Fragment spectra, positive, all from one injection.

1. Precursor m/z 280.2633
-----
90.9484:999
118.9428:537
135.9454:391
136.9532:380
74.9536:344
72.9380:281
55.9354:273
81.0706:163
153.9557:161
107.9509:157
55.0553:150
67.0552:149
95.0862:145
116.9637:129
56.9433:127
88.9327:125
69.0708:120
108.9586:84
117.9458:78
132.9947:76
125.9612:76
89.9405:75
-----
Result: By mass alone: 95.0862 C7H11+, 81.0706 C6H9+, 69.0708 C5H9+, 67.0552 C5H7+. Observed at 592 s.

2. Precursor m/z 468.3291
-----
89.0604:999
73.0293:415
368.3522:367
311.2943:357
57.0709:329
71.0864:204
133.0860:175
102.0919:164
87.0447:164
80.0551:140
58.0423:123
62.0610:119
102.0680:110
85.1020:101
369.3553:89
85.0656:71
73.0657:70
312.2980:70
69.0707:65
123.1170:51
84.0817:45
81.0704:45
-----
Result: By mass alone: 123.1170 C9H15+, 102.0919 C5H12NO+, 89.0604 C4H9O2+, 87.0447 C4H7O2+, 85.1020 C6H13+, 85.0656 C5H9O+, 73.0657 C4H9O+, 73.0293 C3H5O2+, 71.0864 C5H11+, 69.0707 C5H9+, 62.0610 C2H8NO+. Possible markers: 89.0604 (polyethylene glycol unit). Observed at 594 s.

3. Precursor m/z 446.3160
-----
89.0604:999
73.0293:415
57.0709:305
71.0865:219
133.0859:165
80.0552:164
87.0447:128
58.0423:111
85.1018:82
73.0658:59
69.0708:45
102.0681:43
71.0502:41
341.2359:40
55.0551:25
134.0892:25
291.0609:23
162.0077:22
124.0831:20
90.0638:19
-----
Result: By mass alone: 89.0604 C4H9O2+, 87.0447 C4H7O2+, 85.1018 C6H13+, 73.0658 C4H9O+, 73.0293 C3H5O2+, 71.0865 C5H11+. Possible markers: 89.0604 (polyethylene glycol unit). Observed at 596 s.

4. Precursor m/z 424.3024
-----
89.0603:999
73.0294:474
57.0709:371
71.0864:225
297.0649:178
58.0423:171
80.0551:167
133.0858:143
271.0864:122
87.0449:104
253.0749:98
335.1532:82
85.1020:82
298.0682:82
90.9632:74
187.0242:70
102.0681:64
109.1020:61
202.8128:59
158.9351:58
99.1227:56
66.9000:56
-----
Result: By mass alone: 109.1020 C8H13+, 89.0603 C4H9O2+, 87.0449 C4H7O2+, 85.1020 C6H13+, 73.0294 C3H5O2+, 71.0864 C5H11+. Possible markers: 89.0603 (polyethylene glycol unit). Observed at 602 s.

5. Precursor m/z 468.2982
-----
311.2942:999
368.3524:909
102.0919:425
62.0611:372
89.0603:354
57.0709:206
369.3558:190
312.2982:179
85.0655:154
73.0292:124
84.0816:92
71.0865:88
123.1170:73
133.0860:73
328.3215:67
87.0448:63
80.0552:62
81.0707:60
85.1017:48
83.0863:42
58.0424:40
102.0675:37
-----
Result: By mass alone: 123.1170 C9H15+, 102.0919 C5H12NO+, 89.0603 C4H9O2+, 87.0448 C4H7O2+, 85.0655 C5H9O+, 84.0816 C5H10N+, 81.0707 C6H9+, 73.0292 C3H5O2+, 71.0865 C5H11+. Possible markers: 89.0603 (polyethylene glycol unit). Observed at 603 s.

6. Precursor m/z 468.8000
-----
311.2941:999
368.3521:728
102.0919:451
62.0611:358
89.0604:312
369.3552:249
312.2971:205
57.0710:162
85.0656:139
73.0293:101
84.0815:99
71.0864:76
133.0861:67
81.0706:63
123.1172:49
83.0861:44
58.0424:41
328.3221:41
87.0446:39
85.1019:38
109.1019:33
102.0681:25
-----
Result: By mass alone: 102.0919 C5H12NO+, 89.0604 C4H9O2+, 85.0656 C5H9O+, 84.0815 C5H10N+, 81.0706 C6H9+, 73.0293 C3H5O2+, 71.0864 C5H11+. Possible markers: 89.0604 (polyethylene glycol unit). Observed at 603 s.

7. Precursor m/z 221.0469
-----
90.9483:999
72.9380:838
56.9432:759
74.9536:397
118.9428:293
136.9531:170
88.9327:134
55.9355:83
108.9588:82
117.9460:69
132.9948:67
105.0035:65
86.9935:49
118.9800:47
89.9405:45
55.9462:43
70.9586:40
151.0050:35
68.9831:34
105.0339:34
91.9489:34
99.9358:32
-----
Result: Reads as inorganic or metal-containing ion. (p = 0.80). Observed at 612 s.

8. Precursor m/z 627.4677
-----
89.0604:999 <C4H9O2+>
133.0860:423 <C6H13O3+>
71.0864:260 <C5H11+>
57.0709:217 <C4H9+>
85.1020:184 <C6H13+>
73.0657:89 <C4H9O+>
87.0447:74 <C4H7O2+>
177.1118:69
117.0911:64 <C6H13O2+>
99.1174:40
90.0636:35
349.2362:29
97.1020:27
69.0707:27
149.1171:26
113.1329:24
134.0893:22
131.0704:21
111.1173:17
83.0863:15
107.0708:14
91.0761:11
-----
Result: [M+H]+ of C32H66O11; a weak lead is CCCCCCCCCCCCOCCOCCOCCOCCOCCOCCOCCOCCOCCOCCO or something close to it. Likely class: Organooxygen compounds. (p = 0.54). Observed at 613 s.
Structure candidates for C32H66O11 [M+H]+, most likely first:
CCCCCCCCCCCCOCCOCCOCCOCCOCCOCCOCCOCCOCCOCCO: 0.54
not listed: 0.46

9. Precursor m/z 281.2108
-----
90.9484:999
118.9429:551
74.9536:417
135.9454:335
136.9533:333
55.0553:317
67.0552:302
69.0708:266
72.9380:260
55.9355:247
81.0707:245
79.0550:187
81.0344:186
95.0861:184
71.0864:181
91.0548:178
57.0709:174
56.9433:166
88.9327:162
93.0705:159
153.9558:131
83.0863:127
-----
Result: Composition C17H29O3+; not identified further. Some main peaks are unassigned, so the spectrum may be mixed. Observed at 624 s.

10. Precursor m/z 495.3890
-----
89.0604:999 <C4H9O2+>
57.0709:350 <C4H9+>
71.0864:326 <C5H11+>
85.1019:202 <C6H13+>
133.0859:180 <C6H13O3+>
73.0657:74 <C4H9O+>
87.0449:44 <C4H7O2+>
90.0636:42
69.0708:39
177.1116:29
117.0914:23
83.0864:21
149.1169:20
97.1015:20
87.0812:17
107.0709:13
134.0896:13
99.1174:13
86.1051:12
-----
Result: [M+H]+ of C26H54O8; a weak lead is Dodecylheptaglycol, CCCCCCCCCCCCOCCOCCOCCOCCOCCOCCOCCO or something close to it. (p = 0.51). Observed at 628 s.
Structure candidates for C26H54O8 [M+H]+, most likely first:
Dodecylheptaglycol, CCCCCCCCCCCCOCCOCCOCCOCCOCCOCCOCCO: 0.51
not listed: 0.49

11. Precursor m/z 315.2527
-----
55.0553:999 <C4H7+>
95.0861:704 <C7H11+>
81.0707:560 <C6H9+>
83.0863:549 <C6H11+>
67.0552:352 <C5H7+>
69.0708:308 <C5H9+>
97.1017:284 <C7H13+>
79.0550:229 <C6H7+>
71.0500:219 <C4H7O+>
93.0705:217 <C7H9+>
57.0709:188 <C4H9+>
123.0806:169 <C8H11O+>
107.0859:137 <C8H11+>
85.1018:114 <C6H13+>
109.1017:102 <C8H13+>
121.1013:94 <C9H13+>
91.0548:83 <C7H7+>
55.0189:72 <C3H3O+>
105.0701:70 <C8H9+>
125.0961:61 <C8H13O+>
96.0895:61
71.0864:59 <C5H11+>
-----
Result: Ion C18H35O4+, likely [M+H]+ of C18H34O4; structure open. Likely class: Fatty Acyls. (p = 0.87). Observed at 630 s.

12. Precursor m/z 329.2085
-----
98.9847:999
67.0552:410 <C5H7+>
81.0707:390 <C6H9+>
95.0861:376 <C7H11+>
69.0708:318 <C5H9+>
57.0709:265 <C4H9+>
187.1123:240 <C13H15O+>
55.0551:194 <C4H7+>
79.0552:183 <C6H7+>
93.0705:160 <C7H9+>
90.9483:151
171.0804:147
109.1016:146 <C8H13+>
83.0862:142 <C6H11+>
105.0702:139 <C8H9+>
71.0865:110 <C5H11+>
91.0548:107 <C7H7+>
96.0893:106
119.0856:99 <C9H11+>
130.9789:94
97.0656:93 <C6H9O+>
121.1015:90 <C9H13+>
-----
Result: Tentative composition C19H30NaO3+. (p = 0.62). Observed at 636 s.

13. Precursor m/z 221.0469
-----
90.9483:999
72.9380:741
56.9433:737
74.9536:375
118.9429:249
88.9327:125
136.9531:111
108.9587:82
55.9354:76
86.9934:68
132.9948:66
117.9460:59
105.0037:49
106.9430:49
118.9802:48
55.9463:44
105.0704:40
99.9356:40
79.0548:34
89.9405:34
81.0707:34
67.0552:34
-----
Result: Reads as inorganic or metal-containing ion. (p = 0.80). Observed at 637 s.

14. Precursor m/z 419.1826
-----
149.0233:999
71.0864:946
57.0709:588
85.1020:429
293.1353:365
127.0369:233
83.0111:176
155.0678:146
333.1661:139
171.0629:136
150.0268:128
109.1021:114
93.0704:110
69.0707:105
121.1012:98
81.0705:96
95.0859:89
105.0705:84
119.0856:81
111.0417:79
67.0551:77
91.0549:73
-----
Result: By mass alone: 121.1012 C9H13+, 109.1021 C8H13+, 105.0705 C8H9+, 95.0859 C7H11+, 93.0704 C7H9+, 91.0549 C7H7+, 85.1020 C6H13+, 81.0705 C6H9+, 71.0864 C5H11+, 69.0707 C5H9+, 67.0551 C5H7+. Observed at 637 s.

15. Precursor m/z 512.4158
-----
89.0604:999 <C4H9O2+>
133.0859:325 <C6H13O3+>
71.0864:274 <C5H11+>
57.0709:253 <C4H9+>
85.1019:220 <C6H13+>
73.0657:59 <C4H9O+>
90.0638:42
177.1120:41
117.0914:39
99.1172:37
87.0447:35
69.0708:31
97.1017:21
149.1172:20
134.0899:18
107.0707:18
91.0758:17
83.0862:15
86.1052:14
111.1167:12
169.1948:12
73.0295:11
-----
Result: [M+NH4]+ of C26H54O8; a weak lead is Dodecylheptaglycol, CCCCCCCCCCCCOCCOCCOCCOCCOCCOCCOCCO or something close to it. Likely class: Organooxygen compounds. (p = 0.54). Observed at 638 s.
Structure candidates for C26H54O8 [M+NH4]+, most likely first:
Dodecylheptaglycol, CCCCCCCCCCCCOCCOCCOCCOCCOCCOCCOCCO: 0.54
not listed: 0.46

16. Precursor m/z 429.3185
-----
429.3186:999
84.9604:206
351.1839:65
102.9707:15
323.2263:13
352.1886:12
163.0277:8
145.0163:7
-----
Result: Composition C22H46NaO6+; not identified further. Another ion of the same compound would help confirm this. Observed at 638 s.

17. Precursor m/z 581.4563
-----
89.0603:999
95.0862:747 <C7H11+>
81.0706:560 <C6H9+>
159.1166:468
133.0861:436
581.4585:426 <C38H61O4+ precursor>
121.1014:425 <C9H13+>
109.1016:402 <C8H13+>
173.1324:398 <C13H17+>
145.1009:389
185.1325:368 <C14H17+>
133.1013:348 <C10H13+>
171.1168:345 <C13H15+>
67.0552:339 <C5H7+>
131.0859:326 <C10H11+>
119.0859:325 <C9H11+>
147.1166:319
157.1011:313 <C12H13+>
227.1799:303 <C17H23+>
199.1475:293
107.0859:283 <C8H11+>
73.0292:276 <C3H5O2+>
-----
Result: Tentative composition C38H61O4+. (p = 0.81). Observed at 643 s.

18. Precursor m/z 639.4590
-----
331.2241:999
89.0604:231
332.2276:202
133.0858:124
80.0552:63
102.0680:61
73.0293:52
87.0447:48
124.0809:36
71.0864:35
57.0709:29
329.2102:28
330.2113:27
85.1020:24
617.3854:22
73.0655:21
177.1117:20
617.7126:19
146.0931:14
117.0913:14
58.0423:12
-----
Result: By mass alone: 89.0604 C4H9O2+, 73.0293 C3H5O2+. Possible markers: 89.0604 (polyethylene glycol unit). Observed at 644 s.

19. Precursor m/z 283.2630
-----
67.0552:999 <C5H7+>
81.0707:984 <C6H9+>
55.0553:853 <C4H7+>
57.0709:785 <C4H9+>
55.0189:642 <C3H3O+>
69.0708:609 <C5H9+>
79.0550:597 <C6H7+>
95.0861:586 <C7H11+>
93.0705:499 <C7H9+>
57.0346:234 <C3H5O+>
121.1014:207 <C9H13+>
107.0859:173 <C8H11+>
83.0500:171 <C5H7O+>
83.0863:164 <C6H11+>
116.9849:150
91.0550:127 <C7H7+>
71.0865:126 <C5H11+>
109.1017:112 <C8H13+>
91.9409:103
97.0653:93 <C6H9O+>
132.9797:80
71.0502:78 <C4H7O+>
-----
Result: Ion C18H35O2+, likely [M+H]+ of C18H34O2; structure open. (p = 0.78). Observed at 653 s.

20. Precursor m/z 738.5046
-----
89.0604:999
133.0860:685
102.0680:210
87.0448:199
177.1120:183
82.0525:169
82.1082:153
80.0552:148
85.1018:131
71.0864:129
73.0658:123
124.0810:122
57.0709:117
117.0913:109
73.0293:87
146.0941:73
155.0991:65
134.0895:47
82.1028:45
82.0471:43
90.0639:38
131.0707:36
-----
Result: By mass alone: 117.0913 C6H13O2+, 89.0604 C4H9O2+, 87.0448 C4H7O2+, 85.1018 C6H13+, 73.0658 C4H9O+, 73.0293 C3H5O2+, 71.0864 C5H11+. Possible markers: 89.0604 (polyethylene glycol unit). Observed at 660 s.

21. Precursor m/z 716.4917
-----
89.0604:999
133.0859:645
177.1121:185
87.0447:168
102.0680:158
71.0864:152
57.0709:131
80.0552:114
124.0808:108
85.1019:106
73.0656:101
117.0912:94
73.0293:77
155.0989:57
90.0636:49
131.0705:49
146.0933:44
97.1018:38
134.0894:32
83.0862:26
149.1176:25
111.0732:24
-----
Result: By mass alone: 117.0912 C6H13O2+, 89.0604 C4H9O2+, 87.0447 C4H7O2+, 85.1019 C6H13+, 73.0656 C4H9O+, 73.0293 C3H5O2+, 71.0864 C5H11+. Possible markers: 89.0604 (polyethylene glycol unit). Observed at 662 s.

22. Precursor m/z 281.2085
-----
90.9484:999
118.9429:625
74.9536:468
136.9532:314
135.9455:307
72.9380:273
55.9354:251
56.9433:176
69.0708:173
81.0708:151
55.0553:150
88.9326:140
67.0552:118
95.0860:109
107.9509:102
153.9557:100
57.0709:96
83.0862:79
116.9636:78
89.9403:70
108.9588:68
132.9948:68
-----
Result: By mass alone: 83.0862 C6H11+, 81.0708 C6H9+, 69.0708 C5H9+, 67.0552 C5H7+. Observed at 663 s.

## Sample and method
Source: Desmonostoc muscorum
Instrument: Q Exactive Focus
Preparation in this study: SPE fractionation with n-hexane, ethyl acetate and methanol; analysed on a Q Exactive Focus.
Study design: Solid-phase extraction fractions of increasing polarity (n-hexane, ethyl acetate, methanol) from the cyanobacterium Desmonostoc muscorum LEGE 12446 were analysed by LC-MS/MS for natural products.
This injection: method: Q Exactive Focus; material: cyanobacterial biomass extract; strain: LEGE 12446
Title: Desmonostoc muscorum LEGE 12446
Accession: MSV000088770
